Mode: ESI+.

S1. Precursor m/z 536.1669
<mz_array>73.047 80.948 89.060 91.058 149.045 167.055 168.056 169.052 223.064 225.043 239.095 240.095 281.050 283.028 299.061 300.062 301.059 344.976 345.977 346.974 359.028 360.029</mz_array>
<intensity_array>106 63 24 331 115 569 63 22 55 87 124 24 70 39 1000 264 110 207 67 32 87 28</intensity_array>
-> Likely siloxane background ion. Elutes at 2.0 min.

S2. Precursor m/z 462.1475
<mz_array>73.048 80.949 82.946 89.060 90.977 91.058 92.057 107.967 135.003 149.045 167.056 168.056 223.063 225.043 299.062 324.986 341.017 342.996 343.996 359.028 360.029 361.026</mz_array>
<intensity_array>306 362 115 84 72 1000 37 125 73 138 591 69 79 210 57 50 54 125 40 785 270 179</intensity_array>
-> Likely siloxane background ion. Elutes at 2.0 min.

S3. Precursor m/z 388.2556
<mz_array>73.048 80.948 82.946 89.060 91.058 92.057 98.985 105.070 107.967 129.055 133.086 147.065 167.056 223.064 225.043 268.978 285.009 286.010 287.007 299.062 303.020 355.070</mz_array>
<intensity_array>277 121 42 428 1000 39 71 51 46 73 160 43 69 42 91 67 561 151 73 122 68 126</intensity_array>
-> Small ions: 129.055 C6H9O3+, 105.070 C8H9+, 89.060 C4H9O2+. Often a marker: 89.060 (polyethylene glycol unit); isomers are possible. Elutes at 2.0 min.

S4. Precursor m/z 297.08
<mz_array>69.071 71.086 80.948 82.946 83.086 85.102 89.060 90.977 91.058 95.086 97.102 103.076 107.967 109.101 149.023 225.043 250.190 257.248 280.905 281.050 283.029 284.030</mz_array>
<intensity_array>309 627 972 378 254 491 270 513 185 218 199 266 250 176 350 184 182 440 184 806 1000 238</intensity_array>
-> Small ions: 109.101 C8H13+, 103.076 C5H11O2+, 97.102 C7H13+, 95.086 C7H11+, 89.060 C4H9O2+, 85.102 C6H13+, 83.086 C6H11+, 71.086 C5H11+, 69.071 C5H9+. Often a marker: 89.060 (polyethylene glycol unit); isomers are possible. Elutes at 2.1 min.

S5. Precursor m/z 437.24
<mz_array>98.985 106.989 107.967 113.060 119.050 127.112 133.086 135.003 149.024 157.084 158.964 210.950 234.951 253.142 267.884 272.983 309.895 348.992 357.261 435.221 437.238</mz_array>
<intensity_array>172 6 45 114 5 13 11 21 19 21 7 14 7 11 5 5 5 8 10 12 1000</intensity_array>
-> Small ions: 127.112 C8H15O+, 113.060 C6H9O2+. Elutes at 2.1 min.

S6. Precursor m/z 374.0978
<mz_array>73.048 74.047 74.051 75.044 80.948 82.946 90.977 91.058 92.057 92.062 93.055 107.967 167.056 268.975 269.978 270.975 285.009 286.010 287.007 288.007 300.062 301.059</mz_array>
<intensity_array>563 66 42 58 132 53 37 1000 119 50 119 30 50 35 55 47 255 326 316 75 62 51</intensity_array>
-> Likely metal adduct ion. Elutes at 2.1 min.

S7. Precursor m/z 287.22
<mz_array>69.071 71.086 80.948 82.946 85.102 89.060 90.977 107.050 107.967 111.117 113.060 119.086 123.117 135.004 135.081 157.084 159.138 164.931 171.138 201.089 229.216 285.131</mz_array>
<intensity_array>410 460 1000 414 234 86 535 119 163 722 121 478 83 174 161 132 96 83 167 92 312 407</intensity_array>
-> Small ions: 123.117 C9H15+, 113.060 C6H9O2+, 85.102 C6H13+, 71.086 C5H11+, 69.071 C5H9+. Elutes at 2.1 min.

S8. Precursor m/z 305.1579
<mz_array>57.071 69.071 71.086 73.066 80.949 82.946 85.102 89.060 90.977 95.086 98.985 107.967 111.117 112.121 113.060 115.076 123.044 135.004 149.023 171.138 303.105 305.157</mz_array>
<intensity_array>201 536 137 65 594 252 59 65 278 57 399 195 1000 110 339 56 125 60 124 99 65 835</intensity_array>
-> Small ions: 123.044 C7H7O2+, 115.076 C6H11O2+, 113.060 C6H9O2+, 111.117 C8H15+, 95.086 C7H11+, 89.060 C4H9O2+, 85.102 C6H13+, 73.066 C4H9O+, 71.086 C5H11+, 69.071 C5H9+. Elutes at 2.1 min.

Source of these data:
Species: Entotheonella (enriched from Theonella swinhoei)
Acquired on: Q Exactive
Dataset: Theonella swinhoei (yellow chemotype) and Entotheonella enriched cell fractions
